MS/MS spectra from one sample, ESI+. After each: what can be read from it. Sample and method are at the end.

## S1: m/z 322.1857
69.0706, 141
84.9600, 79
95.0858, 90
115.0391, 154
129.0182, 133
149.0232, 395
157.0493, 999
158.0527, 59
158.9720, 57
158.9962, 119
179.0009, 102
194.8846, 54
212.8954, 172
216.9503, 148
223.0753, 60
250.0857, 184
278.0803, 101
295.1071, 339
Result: Fragments with one fitting formula: 115.0391 C5H7O3+, 95.0858 C7H11+. tR 28.6 min.

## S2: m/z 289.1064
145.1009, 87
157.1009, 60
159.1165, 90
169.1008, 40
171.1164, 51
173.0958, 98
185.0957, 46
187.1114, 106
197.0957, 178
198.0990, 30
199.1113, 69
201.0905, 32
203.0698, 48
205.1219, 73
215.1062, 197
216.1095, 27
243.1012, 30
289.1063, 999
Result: Fragments with one fitting formula: 171.1164 C13H15+, 169.1008 C13H13+, 159.1165 C12H15+, 157.1009 C12H13+, 145.1009 C11H13+. tR 28.6 min.

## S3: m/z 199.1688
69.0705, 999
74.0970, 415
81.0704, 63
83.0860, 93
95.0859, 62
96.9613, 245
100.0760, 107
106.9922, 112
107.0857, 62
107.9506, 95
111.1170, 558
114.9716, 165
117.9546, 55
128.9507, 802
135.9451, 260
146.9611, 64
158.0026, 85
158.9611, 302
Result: Fragments with one fitting formula: 111.1170 C8H15+, 95.0859 C7H11+. tR 28.7 min.

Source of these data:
Sample origin: Aspergillus wentii
Acquired on: Q Exactive
Study: FAC-MS A terreus
Accession: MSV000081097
